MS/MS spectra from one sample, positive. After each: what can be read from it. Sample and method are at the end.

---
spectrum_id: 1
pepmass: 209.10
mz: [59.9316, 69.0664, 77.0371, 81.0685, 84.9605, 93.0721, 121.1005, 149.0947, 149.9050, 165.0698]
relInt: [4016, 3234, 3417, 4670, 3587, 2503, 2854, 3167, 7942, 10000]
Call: Reads as inorganic or metal-containing ion. This scan alone may not settle the call. Retention time: 893 s.

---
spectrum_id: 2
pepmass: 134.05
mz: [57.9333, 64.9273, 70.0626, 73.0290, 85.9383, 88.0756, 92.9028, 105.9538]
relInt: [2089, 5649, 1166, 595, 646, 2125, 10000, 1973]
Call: Reads as inorganic or metal-containing ion. Retention time: 894 s.

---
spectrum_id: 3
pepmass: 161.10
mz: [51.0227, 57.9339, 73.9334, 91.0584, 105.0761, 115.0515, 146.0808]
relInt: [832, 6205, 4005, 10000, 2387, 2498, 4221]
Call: No confident match or formula. Retention time: 897 s.

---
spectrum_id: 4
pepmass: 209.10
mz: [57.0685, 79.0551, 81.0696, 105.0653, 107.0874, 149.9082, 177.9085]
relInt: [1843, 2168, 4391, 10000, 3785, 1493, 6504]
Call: Reads as inorganic or metal-containing ion. This scan alone may not settle the call. Retention time: 895 s.

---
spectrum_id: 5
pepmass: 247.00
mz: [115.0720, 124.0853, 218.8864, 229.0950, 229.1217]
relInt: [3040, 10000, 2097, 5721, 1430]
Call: Reads as inorganic or metal-containing ion. This scan alone may not settle the call. Retention time: 896 s.

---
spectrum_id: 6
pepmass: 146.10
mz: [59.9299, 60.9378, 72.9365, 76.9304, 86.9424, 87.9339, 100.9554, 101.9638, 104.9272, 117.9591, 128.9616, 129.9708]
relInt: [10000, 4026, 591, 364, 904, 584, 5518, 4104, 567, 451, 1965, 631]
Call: Reads as inorganic or metal-containing ion. Retention time: 897 s.

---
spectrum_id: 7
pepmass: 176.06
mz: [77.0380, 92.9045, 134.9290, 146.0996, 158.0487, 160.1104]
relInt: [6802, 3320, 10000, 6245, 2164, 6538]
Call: Reads as inorganic or metal-containing ion. This scan alone may not settle the call. Retention time: 896 s.

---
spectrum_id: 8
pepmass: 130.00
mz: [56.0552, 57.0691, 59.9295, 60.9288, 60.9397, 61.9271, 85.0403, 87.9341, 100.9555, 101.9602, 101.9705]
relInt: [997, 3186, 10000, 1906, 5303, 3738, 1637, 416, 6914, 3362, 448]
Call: Reads as inorganic or metal-containing ion. Retention time: 895 s.

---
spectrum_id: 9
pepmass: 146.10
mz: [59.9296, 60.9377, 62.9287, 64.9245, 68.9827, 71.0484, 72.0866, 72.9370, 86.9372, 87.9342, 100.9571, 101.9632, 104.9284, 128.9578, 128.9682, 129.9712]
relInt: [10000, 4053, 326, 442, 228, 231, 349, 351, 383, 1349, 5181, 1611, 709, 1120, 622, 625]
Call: Reads as inorganic or metal-containing ion. Retention time: 894 s.

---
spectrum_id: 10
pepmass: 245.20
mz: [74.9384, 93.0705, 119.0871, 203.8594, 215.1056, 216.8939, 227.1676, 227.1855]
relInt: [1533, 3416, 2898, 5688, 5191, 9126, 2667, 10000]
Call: Reads as inorganic or metal-containing ion. This scan alone may not settle the call. Retention time: 896 s.

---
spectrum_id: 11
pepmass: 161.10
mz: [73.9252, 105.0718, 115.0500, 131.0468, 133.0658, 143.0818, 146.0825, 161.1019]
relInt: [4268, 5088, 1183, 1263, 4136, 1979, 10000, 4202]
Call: No confident match or formula. Retention time: 895 s.

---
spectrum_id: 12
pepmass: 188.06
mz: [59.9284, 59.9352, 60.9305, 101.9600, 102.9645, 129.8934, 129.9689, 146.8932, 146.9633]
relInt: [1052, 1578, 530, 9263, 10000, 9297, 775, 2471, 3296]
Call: Reads as inorganic or metal-containing ion. Retention time: 896 s.

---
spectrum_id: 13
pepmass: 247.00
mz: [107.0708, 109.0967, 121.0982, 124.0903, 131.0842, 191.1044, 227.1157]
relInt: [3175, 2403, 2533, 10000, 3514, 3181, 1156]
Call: Reads as inorganic or metal-containing ion. This scan alone may not settle the call. Retention time: 893 s.

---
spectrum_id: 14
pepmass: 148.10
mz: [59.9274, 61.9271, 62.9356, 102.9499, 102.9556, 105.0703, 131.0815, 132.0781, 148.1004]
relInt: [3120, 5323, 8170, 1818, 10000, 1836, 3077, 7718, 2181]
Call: Reads as inorganic or metal-containing ion. This scan alone may not settle the call. Retention time: 894 s.

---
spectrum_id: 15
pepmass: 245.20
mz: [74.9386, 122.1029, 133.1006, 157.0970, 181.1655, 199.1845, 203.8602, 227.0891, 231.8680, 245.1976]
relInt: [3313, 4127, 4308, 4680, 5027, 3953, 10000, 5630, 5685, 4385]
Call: Reads as inorganic or metal-containing ion. This scan alone may not settle the call. Retention time: 893 s.

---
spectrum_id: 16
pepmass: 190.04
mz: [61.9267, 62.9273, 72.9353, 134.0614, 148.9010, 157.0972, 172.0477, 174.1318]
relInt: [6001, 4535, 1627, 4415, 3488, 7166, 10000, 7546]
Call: Reads as inorganic or metal-containing ion. This scan alone may not settle the call. Retention time: 896 s.

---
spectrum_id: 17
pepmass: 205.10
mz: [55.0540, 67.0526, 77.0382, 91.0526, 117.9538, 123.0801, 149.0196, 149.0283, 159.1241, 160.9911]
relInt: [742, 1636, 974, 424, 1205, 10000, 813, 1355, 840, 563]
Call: No confident match or formula. Retention time: 897 s.

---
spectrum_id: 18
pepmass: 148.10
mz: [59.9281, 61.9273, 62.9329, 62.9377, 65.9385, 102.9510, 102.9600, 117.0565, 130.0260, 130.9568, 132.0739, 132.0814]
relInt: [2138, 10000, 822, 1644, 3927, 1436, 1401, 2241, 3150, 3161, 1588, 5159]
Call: Reads as inorganic or metal-containing ion. This scan alone may not settle the call. Retention time: 897 s.

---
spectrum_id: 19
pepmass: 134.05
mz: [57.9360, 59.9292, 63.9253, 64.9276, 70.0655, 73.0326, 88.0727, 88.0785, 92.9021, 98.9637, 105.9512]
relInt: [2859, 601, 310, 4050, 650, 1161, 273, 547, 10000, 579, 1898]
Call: Reads as inorganic or metal-containing ion. Retention time: 896 s.

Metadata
Source: Mus musculus
Acquired on: ABI Sciex 5600 TripleTOF
Preparation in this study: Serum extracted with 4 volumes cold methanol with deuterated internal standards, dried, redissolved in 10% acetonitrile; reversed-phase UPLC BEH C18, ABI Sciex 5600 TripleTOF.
This injection: genotype: wild type; treatment: untreated control; material: serum; chromatography: Reversed phase; ACQUITY UPLC BEH C18 (100 x 2.1mm,1.7um)
Project: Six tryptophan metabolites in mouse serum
